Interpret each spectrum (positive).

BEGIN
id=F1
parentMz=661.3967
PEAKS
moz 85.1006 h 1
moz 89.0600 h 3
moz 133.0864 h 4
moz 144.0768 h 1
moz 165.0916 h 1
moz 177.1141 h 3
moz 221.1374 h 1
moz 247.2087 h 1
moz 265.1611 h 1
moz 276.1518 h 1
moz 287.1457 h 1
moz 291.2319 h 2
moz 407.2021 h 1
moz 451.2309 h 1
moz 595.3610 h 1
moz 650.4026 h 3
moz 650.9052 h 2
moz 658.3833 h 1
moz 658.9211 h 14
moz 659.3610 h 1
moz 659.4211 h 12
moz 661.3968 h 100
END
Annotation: Best ion formula, uncertain: C30H61O15+. Elutes at 6.2 min.

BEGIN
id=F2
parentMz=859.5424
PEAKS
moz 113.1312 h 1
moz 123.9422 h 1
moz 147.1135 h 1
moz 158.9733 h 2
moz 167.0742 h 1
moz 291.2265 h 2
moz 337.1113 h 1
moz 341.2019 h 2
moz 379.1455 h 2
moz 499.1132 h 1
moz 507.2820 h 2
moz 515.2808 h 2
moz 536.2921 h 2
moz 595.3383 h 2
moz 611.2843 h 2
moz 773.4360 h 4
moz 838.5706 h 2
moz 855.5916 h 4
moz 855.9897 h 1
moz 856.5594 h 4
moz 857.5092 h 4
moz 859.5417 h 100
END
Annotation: Best ion formula, uncertain: C43H80NaO15+. This scan alone may not settle the call. Elutes at 6.3 min.

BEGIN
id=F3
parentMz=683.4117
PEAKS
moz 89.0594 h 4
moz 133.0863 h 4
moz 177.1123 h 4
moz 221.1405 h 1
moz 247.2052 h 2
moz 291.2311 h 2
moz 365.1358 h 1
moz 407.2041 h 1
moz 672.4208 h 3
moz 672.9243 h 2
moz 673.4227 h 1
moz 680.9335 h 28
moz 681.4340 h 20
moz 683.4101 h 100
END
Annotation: By mass alone: 133.0863 C6H13O3+, 89.0594 C4H9O2+. Elutes at 6.2 min.

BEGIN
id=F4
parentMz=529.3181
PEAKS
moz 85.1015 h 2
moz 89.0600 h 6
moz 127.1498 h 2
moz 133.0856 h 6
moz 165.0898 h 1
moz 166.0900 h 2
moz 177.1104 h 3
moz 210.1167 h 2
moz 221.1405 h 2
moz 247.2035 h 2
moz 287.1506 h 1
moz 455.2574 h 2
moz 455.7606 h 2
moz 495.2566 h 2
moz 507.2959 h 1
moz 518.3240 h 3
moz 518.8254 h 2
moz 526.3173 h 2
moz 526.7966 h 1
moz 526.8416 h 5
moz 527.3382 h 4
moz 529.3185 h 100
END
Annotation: Best ion formula, uncertain: C31H45O7+. This scan alone may not settle the call. Elutes at 6.2 min.

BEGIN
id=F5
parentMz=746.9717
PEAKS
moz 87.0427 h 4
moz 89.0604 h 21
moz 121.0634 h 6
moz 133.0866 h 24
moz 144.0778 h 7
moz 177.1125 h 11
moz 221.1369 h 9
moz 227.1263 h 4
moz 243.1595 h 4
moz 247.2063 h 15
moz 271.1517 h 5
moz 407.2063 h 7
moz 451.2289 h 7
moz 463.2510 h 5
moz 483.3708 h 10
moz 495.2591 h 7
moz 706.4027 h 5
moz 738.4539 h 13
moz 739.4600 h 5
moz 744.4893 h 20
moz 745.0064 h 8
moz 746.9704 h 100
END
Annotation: By mass alone: 133.0866 C6H13O3+, 89.0604 C4H9O2+. Elutes at 6.1 min.

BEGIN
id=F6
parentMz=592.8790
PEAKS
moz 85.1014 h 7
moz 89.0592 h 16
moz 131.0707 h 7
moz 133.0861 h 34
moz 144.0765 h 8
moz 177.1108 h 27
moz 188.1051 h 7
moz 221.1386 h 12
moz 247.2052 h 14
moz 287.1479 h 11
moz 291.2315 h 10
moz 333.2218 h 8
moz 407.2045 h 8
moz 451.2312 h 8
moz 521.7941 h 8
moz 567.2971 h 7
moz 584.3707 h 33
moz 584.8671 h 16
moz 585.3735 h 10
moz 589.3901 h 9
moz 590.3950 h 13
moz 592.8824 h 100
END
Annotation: By mass alone: 144.0765 C5H10N3O2+, 133.0861 C6H13O3+, 131.0707 C6H11O3+, 89.0592 C4H9O2+, 85.1014 C6H13+. Elutes at 6.2 min.

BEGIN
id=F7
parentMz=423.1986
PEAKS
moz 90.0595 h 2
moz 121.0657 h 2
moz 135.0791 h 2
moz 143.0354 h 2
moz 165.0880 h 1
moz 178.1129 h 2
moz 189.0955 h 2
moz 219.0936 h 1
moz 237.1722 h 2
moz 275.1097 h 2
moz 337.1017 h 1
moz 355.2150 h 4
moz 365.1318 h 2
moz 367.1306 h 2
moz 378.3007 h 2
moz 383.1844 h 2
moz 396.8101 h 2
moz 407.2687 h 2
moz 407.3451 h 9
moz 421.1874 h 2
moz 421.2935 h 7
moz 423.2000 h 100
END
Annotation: Best ion formula, uncertain: C20H32NaO8+. This scan alone may not settle the call. Elutes at 6.2 min.

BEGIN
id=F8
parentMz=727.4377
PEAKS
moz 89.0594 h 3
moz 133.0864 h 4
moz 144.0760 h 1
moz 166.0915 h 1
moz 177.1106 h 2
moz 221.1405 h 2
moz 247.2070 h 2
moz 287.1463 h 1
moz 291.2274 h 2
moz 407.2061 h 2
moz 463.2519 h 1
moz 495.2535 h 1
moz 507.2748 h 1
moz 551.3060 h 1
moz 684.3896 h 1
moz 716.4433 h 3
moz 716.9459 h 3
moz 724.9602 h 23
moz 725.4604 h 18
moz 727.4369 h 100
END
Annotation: By mass alone: 144.0760 C5H10N3O2+, 133.0864 C6H13O3+, 89.0594 C4H9O2+. Elutes at 6.1 min.

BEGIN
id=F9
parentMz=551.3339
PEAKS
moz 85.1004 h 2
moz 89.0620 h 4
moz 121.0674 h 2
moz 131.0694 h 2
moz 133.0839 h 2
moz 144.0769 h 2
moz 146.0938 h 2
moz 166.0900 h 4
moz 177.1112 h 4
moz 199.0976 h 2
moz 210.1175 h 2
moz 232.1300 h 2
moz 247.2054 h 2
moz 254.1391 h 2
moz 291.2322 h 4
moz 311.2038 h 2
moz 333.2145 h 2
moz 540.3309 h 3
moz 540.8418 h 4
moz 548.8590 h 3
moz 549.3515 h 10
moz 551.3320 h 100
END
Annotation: By mass alone: 85.1004 C6H13+. Elutes at 6.2 min.

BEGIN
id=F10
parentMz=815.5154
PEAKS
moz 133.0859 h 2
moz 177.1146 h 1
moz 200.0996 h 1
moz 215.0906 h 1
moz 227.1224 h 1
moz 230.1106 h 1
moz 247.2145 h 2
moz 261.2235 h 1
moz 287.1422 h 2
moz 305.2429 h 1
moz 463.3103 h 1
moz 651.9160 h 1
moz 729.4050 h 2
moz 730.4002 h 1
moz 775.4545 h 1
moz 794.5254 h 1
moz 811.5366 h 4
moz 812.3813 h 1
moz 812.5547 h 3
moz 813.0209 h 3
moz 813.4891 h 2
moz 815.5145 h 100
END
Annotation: Best ion formula, uncertain: C41H76NaO14+. This ion alone may not settle the call. Elutes at 6.3 min.

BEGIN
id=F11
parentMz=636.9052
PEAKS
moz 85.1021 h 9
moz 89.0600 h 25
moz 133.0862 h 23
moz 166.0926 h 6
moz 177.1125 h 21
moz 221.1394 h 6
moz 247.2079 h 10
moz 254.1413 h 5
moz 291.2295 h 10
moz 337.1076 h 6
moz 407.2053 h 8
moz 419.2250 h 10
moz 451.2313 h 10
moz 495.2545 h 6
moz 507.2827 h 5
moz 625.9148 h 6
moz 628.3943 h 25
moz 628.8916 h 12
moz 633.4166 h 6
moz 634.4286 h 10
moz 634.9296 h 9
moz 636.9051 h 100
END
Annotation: By mass alone: 133.0862 C6H13O3+, 89.0600 C4H9O2+. Elutes at 6.2 min.

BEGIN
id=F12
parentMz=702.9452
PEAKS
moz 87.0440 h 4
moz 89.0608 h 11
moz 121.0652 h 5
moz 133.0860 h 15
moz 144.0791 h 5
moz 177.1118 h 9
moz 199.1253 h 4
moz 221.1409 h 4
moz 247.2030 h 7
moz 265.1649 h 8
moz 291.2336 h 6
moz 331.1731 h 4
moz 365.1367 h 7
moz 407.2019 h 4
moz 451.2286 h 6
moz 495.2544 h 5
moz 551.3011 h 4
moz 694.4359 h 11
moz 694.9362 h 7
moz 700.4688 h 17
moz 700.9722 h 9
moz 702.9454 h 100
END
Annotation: By mass alone: 133.0860 C6H13O3+, 121.0652 C8H9O+, 87.0440 C4H7O2+. Elutes at 6.1 min.

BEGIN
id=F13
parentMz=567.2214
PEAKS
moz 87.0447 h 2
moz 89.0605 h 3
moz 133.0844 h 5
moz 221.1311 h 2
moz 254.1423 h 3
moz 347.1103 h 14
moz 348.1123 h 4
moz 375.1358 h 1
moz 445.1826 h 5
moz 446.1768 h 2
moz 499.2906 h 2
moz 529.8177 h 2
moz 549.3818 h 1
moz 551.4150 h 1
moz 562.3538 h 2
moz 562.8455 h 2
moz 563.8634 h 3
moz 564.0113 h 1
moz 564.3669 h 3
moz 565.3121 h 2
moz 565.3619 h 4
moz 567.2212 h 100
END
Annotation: Best ion formula, uncertain: C29H36NaO10+. This scan alone may not settle the call. Elutes at 6.2 min.

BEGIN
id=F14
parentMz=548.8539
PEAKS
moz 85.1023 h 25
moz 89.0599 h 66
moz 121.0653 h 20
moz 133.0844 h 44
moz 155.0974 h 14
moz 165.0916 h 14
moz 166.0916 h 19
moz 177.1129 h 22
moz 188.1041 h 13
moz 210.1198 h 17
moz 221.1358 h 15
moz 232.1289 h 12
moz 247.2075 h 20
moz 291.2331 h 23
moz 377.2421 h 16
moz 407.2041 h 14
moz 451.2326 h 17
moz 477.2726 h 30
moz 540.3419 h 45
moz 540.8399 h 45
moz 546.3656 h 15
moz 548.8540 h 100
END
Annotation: By mass alone: 165.0916 C10H13O2+, 121.0653 C8H9O+, 89.0599 C4H9O2+. Elutes at 6.2 min.

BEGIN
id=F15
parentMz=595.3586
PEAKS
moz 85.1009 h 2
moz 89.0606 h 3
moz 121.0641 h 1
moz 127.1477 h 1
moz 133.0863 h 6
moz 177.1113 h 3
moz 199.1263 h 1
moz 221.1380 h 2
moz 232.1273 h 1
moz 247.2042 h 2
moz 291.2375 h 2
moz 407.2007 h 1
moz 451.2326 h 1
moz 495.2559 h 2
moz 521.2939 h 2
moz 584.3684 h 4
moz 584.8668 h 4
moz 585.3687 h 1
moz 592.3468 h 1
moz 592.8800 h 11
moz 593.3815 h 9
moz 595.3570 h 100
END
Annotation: By mass alone: 133.0863 C6H13O3+, 127.1477 C9H19+, 85.1009 C6H13+. Elutes at 6.2 min.

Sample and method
Organism or sample type: Homo sapiens
Acquired on: maXis
Material: feces
Title: Danone fermentation study
